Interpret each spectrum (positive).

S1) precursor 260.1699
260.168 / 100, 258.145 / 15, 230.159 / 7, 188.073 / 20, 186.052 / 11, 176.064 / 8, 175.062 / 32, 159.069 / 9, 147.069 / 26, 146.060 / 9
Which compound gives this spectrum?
Likely calcium adduct ion: CaC15H26N+. A better scan would help confirm this. Estimated probability 0.74. It comes off at 347 s.

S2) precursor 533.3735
199.170 / 42 C12H23O2+, 182.164 / 14, 181.158 / 100 C12H21O+, 171.137 / 46 C10H19O2+, 163.149 / 79 C12H19+, 154.132 / 11, 153.127 / 87 C10H17O+, 135.117 / 18 C10H15+, 111.112 / 13, 93.070 / 10 C7H9+
Which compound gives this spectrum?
Tentatively CCCCCCCCCC(CC(=O)OC(CCCCCCC)CC(=O)O)OC1OC(C)C(O)C(O)C1O or a related isomer (C28H52O9, [M+H]+). Likely class: Fatty Acyls. Estimated probability 0.52. It comes off at 349 s.
Structure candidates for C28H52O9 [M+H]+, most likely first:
  CCCCCCCCCC(CC(=O)OC(CCCCCCC)CC(=O)O)OC1OC(C)C(O)C(O)C1O: 26%
  CCCCCCCCCC(CC(=O)O)OC(=O)CC(CCCCCCC)OC1OC(C)C(O)C(O)C1O: 18%
  something else: 56%

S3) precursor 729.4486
729.444 / 100 C36H66NaO13+ (precursor), 583.379 / 35 C30H56NaO9+, 531.268 / 15, 503.259 / 11, 438.327 / 12, 437.323 / 36, 385.213 / 13, 315.104 / 74, 239.160 / 17 C12H24NaO3+, 169.048 / 12
Annotation?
C36H66NaO13+; most likely C36H66O13 as [M+Na]+. No structure assigned. A better scan would help confirm this. Estimated probability 0.79. It comes off at 355 s.
Structure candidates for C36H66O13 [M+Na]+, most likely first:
  CCCCCCCCCCCC(CC(=O)OC(CCCCCCC)CC(=O)O)OC1OC(C)C(O)C(O)C1OC1OC(C)C(O)C(O)C1O (in silico): 14%
  something else: 86%

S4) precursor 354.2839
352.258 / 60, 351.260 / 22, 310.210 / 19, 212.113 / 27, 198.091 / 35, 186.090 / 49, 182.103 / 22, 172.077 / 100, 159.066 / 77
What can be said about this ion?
C24H36NO+; most likely C24H35NO as [M+H]+. No structure assigned. It comes off at 355 s.

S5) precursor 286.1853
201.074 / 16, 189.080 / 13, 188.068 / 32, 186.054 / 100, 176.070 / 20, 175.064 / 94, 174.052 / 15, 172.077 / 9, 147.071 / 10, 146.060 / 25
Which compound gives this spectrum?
Likely calcium adduct ion: CaC15H29NNa+. Estimated probability 0.79. It comes off at 359 s.

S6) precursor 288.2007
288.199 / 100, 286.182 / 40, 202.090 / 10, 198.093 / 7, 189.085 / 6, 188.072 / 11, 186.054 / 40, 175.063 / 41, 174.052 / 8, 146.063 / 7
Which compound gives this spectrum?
Likely calcium adduct ion: CaC17H30N+. Estimated probability 0.56. It comes off at 363 s.

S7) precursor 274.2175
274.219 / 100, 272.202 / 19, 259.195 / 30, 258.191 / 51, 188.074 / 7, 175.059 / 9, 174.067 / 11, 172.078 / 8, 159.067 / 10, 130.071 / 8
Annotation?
Ion formula C18H28NO+; adduct and structure open. A better scan would help confirm this. It comes off at 365 s.

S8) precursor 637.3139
637.308 / 13 C33H51O8P2+ (precursor), 583.260 / 11 C29H45O8P2+ loss of C4H6, 582.246 / 27, 581.244 / 100 C29H43O8P2+ loss of C4H8, 526.181 / 16, 525.176 / 39 C25H35O8P2+, 393.084 / 54 C15H23O8P2+, 337.026 / 75, 239.048 / 14, 147.123 / 13
What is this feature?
Tentative composition C33H51O8P2+. Estimated probability 0.58. It comes off at 374 s.
Structure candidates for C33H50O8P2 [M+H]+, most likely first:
  CC(C)(C)c1ccc(OP2(=O)OCC3(CO2)COP(=O)(Oc2ccc(C(C)(C)C)cc2C(C)(C)C)OC3)c(C(C)(C)C)c1: 47%
  something else: 53%

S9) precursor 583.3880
559.260 / 22, 437.324 / 100 C24H46NaO5+, 411.204 / 22, 385.226 / 81 C20H33O7+, 298.216 / 31, 284.282 / 22, 267.201 / 36, 240.175 / 26, 239.160 / 74 C12H24NaO3+, 179.122 / 25
What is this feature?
C30H56NaO9+; most likely C30H56O9 as [M+Na]+. No structure assigned. Likely class: Fatty Acyls. A better scan would help confirm this. Estimated probability 0.87. It comes off at 382 s.
Structure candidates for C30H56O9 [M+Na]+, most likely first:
  CCCCCCCCCC(CC(=O)O)OC(=O)CC(CCCCCCCCC)OC1OC(C)C(O)C(O)C1O: 40%
  something else: 60%

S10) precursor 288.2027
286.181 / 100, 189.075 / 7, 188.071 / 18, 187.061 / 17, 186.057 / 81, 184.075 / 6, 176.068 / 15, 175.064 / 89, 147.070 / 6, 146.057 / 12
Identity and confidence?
Likely calcium adduct ion: CaC17H30N+. Estimated probability 0.56. It comes off at 384 s.

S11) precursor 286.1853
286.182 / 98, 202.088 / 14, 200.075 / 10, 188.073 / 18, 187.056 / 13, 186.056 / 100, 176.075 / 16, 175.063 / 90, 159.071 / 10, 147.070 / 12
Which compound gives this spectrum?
Likely calcium adduct ion: CaC17H28N+. Estimated probability 0.73. It comes off at 390 s.

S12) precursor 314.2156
314.212 / 100 C20H28NO2+ (precursor), 312.195 / 22, 188.069 / 48 C11H10NO2+, 187.047 / 13, 186.057 / 42 C11H8NO2+, 185.074 / 10, 176.088 / 11, 175.062 / 50, 174.060 / 10, 172.070 / 12
Annotation?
Tentative composition C20H28NO2+. A better scan would help confirm this. Estimated probability 0.82. It comes off at 392 s.
Structure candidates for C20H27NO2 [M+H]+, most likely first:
  1-hydroxy-2-[(Z)-undec-4-enyl]quinolin-4-one, CCCCCCC=CCCCc1cc(=O)c2ccccc2n1O: 14%
  something else: 86%

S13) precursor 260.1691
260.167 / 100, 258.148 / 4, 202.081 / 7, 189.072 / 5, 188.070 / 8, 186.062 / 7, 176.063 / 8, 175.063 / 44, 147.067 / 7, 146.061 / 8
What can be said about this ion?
Likely calcium adduct ion: CaC15H26N+. A better scan would help confirm this. Estimated probability 0.71. It comes off at 398 s.

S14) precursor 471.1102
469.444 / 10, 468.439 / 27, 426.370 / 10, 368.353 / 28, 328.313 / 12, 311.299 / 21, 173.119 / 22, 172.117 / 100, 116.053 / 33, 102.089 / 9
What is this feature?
Tentative composition C26H16N4NaO4+. This ion alone may not settle the call. It comes off at 411 s.

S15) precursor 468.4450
427.317 / 13, 369.354 / 13, 368.351 / 100 C23H46NO2+, 328.313 / 11, 312.290 / 25 C19H38NO2+, 311.295 / 47 C20H39O2+, 249.262 / 7, 172.115 / 21, 143.088 / 7, 102.089 / 15
What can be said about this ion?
Tentative composition C29H58NO3+. A better scan would help confirm this. Estimated probability 0.74. It comes off at 417 s.

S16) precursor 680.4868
663.463 / 30, 643.300 / 65, 607.393 / 62 C38H56O4P+ loss of C4H11N, 551.336 / 54, 496.270 / 23, 495.268 / 100 C30H40O4P+, 440.208 / 20, 439.204 / 23 C26H32O4P+, 383.140 / 24 C22H24O4P+, 288.203 / 17
Which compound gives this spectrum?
Tentatively Tris(2,4-di-tert-butylphenyl)phosphate, CC(C)(C)c1ccc(OP(=O)(Oc2ccc(C(C)(C)C)cc2C(C)(C)C)Oc2ccc(C(C)(C)C)cc2C(C)(C)C)c(C(C)(C)C)c1 (C42H63O4P, [M+NH4]+). A better scan would help confirm this. Estimated probability 0.56. It comes off at 424 s.
Structure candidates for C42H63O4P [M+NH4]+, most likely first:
  Tris(2,4-di-tert-butylphenyl)phosphate, CC(C)(C)c1ccc(OP(=O)(Oc2ccc(C(C)(C)C)cc2C(C)(C)C)Oc2ccc(C(C)(C)C)cc2C(C)(C)C)c(C(C)(C)C)c1: 56%
  something else: 44%

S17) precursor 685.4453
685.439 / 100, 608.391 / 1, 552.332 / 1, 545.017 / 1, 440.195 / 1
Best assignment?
[M+Na]+ of C42H63O4P, probably Tris(2,4-di-tert-butylphenyl)phosphate, CC(C)(C)c1ccc(OP(=O)(Oc2ccc(C(C)(C)C)cc2C(C)(C)C)Oc2ccc(C(C)(C)C)cc2C(C)(C)C)c(C(C)(C)C)c1. Likely class: Organic phosphoric acids and derivatives. This ion alone may not settle the call. Estimated probability 0.78. It comes off at 427 s.

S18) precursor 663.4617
608.389 / 9, 607.392 / 24 C38H56O4P+ loss of C4H8, 552.327 / 22, 551.330 / 89 C34H48O4P+, 496.267 / 24, 495.263 / 100 C30H40O4P+, 440.209 / 18, 439.202 / 42 C26H32O4P+, 383.138 / 33 C22H24O4P+, 327.081 / 16
Identity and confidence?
Tentative composition C42H64O4P+. A better scan would help confirm this. Estimated probability 0.76. It comes off at 428 s.
Structure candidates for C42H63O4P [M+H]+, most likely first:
  Tris(2,4-di-tert-butylphenyl)phosphate, CC(C)(C)c1ccc(OP(=O)(Oc2ccc(C(C)(C)C)cc2C(C)(C)C)Oc2ccc(C(C)(C)C)cc2C(C)(C)C)c(C(C)(C)C)c1: 16%
  something else: 84%

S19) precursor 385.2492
315.113 / 6, 274.121 / 19, 273.120 / 100 C11H21N4S2+, 255.231 / 6, 231.099 / 13 C10H19N2S2+, 161.999 / 6, 160.996 / 46, 127.007 / 6, 120.967 / 5, 102.012 / 19
Best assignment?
Tentative composition C19H37N4S2+. Estimated probability 0.73. It comes off at 434 s.
Structure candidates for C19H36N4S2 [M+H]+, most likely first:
  6-(dioctylamino)-1H-1,3,5-triazine-2,4-dithione, CCCCCCCCN(CCCCCCCC)c1nc(=S)[nH]c(=S)[nH]1: 10%
  6-[bis(2-ethylhexyl)amino]-1H-1,3,5-triazine-2,4-dithione, CCCCC(CC)CN(CC(CC)CCCC)c1nc(=S)[nH]c(=S)[nH]1: 6%
  something else: 84%

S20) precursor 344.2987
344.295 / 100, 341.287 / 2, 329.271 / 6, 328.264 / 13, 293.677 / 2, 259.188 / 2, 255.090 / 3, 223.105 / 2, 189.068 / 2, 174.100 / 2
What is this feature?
Tentative composition C23H38NO+. A better scan would help confirm this. It comes off at 441 s.

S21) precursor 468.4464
468.446 / 35 C29H58NO3+ (precursor), 449.297 / 10, 423.783 / 10, 369.363 / 17, 368.351 / 100 C23H46NO2+, 332.676 / 9, 328.317 / 10, 311.299 / 32, 172.114 / 21, 116.051 / 10
Identity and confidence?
Tentatively CCCCCCCCCCCCCCCCCC(=O)OCCN1C(C)(C)CC(O)CC1(C)C or a related isomer (C29H57NO3, [M+H]+). A better scan would help confirm this. Estimated probability 0.65. It comes off at 441 s.
Structure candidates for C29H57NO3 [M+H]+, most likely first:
  CCCCCCCCCCCCCCCCCC(=O)OCCN1C(C)(C)CC(O)CC1(C)C: 65%
  something else: 35%

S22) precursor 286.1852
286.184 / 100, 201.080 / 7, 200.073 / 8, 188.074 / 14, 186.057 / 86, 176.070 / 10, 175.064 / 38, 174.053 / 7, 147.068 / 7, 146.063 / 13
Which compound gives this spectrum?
Likely calcium adduct ion: CaC17H28N+. Estimated probability 0.81. It comes off at 442 s.

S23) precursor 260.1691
260.166 / 100 C16H22NO2+ (precursor), 258.150 / 8, 189.079 / 6, 188.071 / 10 C11H10NO2+ loss of C5H12, 186.058 / 6, 176.071 / 6 C10H10NO2+ loss of C6H12, 175.063 / 45, 147.067 / 12, 146.061 / 9 C9H8NO+, 133.054 / 4
Identity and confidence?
C16H22NO2+; most likely C16H21NO2 as [M+H]+. No structure assigned. Estimated probability 0.74. It comes off at 444 s.
Structure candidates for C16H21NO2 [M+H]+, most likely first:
  2-heptyl-3-hydroxy-4(1H)-Quinolone, CCCCCCCc1nc2ccccc2c(O)c1O: 24%
  something else: 76%

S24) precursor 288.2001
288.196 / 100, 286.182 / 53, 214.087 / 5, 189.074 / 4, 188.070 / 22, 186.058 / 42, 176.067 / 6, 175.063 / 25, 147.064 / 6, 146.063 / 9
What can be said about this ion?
Likely calcium adduct ion: CaC17H30N+. Estimated probability 0.56. It comes off at 444 s.

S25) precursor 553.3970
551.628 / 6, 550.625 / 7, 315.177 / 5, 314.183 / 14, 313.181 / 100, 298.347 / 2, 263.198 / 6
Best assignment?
C30H58NaO5S+; most likely C30H58O5S as [M+Na]+. No structure assigned. Estimated probability 0.70. It comes off at 461 s.
Structure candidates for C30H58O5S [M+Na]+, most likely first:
  Didodecyl 3,3'-sulphinylbispropionate, CCCCCCCCCCCCOC(=O)CC[S+]([O-])CCC(=O)OCCCCCCCCCCCC: 37%
  something else: 63%

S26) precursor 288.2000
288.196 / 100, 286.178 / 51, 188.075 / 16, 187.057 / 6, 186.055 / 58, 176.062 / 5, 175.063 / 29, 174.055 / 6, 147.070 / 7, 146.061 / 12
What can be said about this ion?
Likely calcium adduct ion: CaC17H30N+. Estimated probability 0.56. It comes off at 465 s.

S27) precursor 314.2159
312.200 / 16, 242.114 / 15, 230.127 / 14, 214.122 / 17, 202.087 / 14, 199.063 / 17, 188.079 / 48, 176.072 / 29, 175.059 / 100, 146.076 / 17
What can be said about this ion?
Tentative composition C20H28NO2+. A better scan would help confirm this. It comes off at 466 s.

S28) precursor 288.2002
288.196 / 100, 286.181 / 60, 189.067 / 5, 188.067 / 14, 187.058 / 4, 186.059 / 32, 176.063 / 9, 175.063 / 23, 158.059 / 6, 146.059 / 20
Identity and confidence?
Likely calcium adduct ion: CaC17H30N+. Estimated probability 0.56. It comes off at 492 s.

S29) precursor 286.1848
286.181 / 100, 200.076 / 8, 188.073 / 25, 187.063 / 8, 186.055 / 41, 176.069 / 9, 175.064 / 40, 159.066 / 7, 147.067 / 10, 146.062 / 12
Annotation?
Likely calcium adduct ion: CaC17H28N+. Estimated probability 0.81. It comes off at 506 s.

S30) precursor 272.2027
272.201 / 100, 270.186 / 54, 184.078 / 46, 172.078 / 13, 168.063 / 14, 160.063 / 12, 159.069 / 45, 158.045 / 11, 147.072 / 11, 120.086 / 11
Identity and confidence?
C18H26NO+; most likely C18H25NO as [M+H]+. No structure assigned. It comes off at 509 s.

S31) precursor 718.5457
579.525 / 10, 578.526 / 50 C33H73NO4P+, 577.515 / 100 C37H69O4+, 575.508 / 11 C37H67O4+, 339.285 / 14, 313.272 / 16 C19H37O3+, 240.234 / 9 C15H30NO+, 239.232 / 11, 95.087 / 20 C7H11+, 83.083 / 12
What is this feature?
C39H77NO8P+; most likely C39H76NO8P as [M+H]+. No structure assigned. Estimated probability 0.71. It comes off at 519 s.

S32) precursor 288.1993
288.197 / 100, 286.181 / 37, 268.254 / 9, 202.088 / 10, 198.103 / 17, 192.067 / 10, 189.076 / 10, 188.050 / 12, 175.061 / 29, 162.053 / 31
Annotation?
Tentative composition C18H26NO2+. A better scan would help confirm this. It comes off at 525 s.

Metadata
Organism: Pseudomonas aeruginosa
Mass spectrometer: microTOF LC
Sample: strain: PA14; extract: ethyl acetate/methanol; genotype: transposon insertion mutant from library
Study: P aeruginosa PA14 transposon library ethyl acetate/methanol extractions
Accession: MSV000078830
